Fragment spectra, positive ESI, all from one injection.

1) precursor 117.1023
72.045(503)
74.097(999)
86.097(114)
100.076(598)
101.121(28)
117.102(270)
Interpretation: Likely 1,1-diethylurea, CCN(CC)C(N)=O (C5H12N2O, [M+H]+). Observed at 19.3 min.
Possible structures for C5H12N2O [M+H]+ (probability): 0.75 1,1-diethylurea, CCN(CC)C(N)=O; 0.25 other
Fragment ions: 72.045 = C3H6NO+ (loss of C2H7N); 74.097 = C4H12N+ (loss of HNCO); 100.076 = C5H10NO+ (loss of NH3); 117.102 = C5H13N2O+ precursor

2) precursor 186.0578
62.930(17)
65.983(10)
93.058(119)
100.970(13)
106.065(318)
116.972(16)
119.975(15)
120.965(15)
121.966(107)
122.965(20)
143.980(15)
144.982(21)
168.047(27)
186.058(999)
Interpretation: Best ion formula, uncertain: C8H12NO2S+. Observed at 19.8 min.
Fragment ions: 93.058 = C6H7N+•; 100.970 = C3HO2S+ (loss of C5H11N); 106.065 = C7H8N+ (loss of CH4O2S); 186.058 = C8H12NO2S+ precursor

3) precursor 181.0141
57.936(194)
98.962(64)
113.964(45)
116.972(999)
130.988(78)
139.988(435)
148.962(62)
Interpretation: Reads as inorganic or metal-containing ion. Observed at 19.9 min.

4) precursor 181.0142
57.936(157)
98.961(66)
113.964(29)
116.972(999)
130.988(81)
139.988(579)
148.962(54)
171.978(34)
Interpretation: Reads as inorganic or metal-containing ion. Observed at 19.2 min.

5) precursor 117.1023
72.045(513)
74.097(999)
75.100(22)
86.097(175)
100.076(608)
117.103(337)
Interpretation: Likely 1,1-diethylurea, CCN(CC)C(N)=O (C5H12N2O, [M+H]+). Observed at 18.9 min.
Possible structures for C5H12N2O [M+H]+ (probability): 0.75 1,1-diethylurea, CCN(CC)C(N)=O; 0.25 other
Fragment ions: 72.045 = C3H6NO+ (loss of C2H7N); 74.097 = C4H12N+ (loss of HNCO); 100.076 = C5H10NO+ (loss of NH3); 117.103 = C5H13N2O+ precursor

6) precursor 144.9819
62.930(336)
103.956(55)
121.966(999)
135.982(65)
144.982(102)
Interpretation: Reads as inorganic or metal-containing ion. Observed at 18.9 min.

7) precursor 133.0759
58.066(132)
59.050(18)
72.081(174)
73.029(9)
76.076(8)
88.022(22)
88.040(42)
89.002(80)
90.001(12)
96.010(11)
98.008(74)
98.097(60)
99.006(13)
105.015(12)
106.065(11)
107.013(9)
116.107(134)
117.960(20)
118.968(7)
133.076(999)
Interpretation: Best ion formula, uncertain: C8H9N2+. Another ion of the same compound would help confirm this. Observed at 20.0 min.

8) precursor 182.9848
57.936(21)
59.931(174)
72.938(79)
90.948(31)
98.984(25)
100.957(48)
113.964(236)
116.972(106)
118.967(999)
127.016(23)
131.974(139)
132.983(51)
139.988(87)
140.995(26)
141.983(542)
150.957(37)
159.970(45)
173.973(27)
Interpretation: Reads as inorganic or metal-containing ion. Observed at 19.7 min.

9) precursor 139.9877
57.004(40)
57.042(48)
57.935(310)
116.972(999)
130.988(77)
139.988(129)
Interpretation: Reads as inorganic or metal-containing ion. Observed at 19.3 min.

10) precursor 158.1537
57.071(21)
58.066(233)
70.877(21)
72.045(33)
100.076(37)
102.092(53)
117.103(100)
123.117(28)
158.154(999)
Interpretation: C9H20NO+; most likely C9H19NO as [M+H]+. No structure assigned. Observed at 20.0 min.
Possible structures for C9H19NO [M+H]+ (probability): 0.18 2,2,6,6-Tetramethyl-4-piperidinol, CC1(C)CC(O)CC(C)(C)N1; 0.05 4-(tert-butylamino)pentan-2-one, CC(=O)CC(C)NC(C)(C)C; 0.77 other
Fragment ions: 57.071 = C4H9+; 58.066 = C3H8N+; 72.045 = C3H6NO+ (loss of C6H14); 100.076 = C5H10NO+ (loss of C4H10); 102.092 = C5H12NO+ (loss of C4H8); 123.117 = C9H15+ (loss of H2O + NH3); 158.154 = C9H20NO+ precursor

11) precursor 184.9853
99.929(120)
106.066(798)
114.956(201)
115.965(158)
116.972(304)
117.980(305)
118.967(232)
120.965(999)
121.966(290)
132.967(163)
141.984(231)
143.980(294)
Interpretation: Reads as inorganic or metal-containing ion. Observed at 19.7 min.

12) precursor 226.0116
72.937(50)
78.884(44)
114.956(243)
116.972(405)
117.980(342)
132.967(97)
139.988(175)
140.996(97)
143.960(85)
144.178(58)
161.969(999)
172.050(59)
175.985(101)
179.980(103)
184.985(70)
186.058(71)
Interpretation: Reads as inorganic or metal-containing ion. Observed at 19.6 min.

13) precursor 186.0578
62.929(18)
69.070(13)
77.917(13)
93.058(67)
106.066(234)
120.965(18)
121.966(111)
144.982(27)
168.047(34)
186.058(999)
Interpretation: Best ion formula, uncertain: C8H12NO2S+. Observed at 19.1 min.
Fragment ions: 69.070 = C5H9+; 93.058 = C6H7N+•; 106.066 = C7H8N+ (loss of CH4O2S); 168.047 = C8H10NOS+ (loss of H2O); 186.058 = C8H12NO2S+ precursor

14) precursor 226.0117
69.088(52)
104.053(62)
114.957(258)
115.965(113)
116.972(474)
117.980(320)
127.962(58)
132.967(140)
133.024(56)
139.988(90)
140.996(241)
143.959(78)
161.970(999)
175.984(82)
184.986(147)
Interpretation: Reads as inorganic or metal-containing ion. Observed at 19.2 min.

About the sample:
Study design: Arabidopsis Col-0 plants were locally inoculated with avirulent or virulent Pseudomonas syringae, or MgCl2 as control, to induce systemic acquired resistance. Metabolomics of local infected leaves and uninfected distal leaves was compared.
Run type: pooled QC
Title: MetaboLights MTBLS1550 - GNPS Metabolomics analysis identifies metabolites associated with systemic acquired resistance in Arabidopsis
Keywords: GNPS Metabolomics MetaboLights
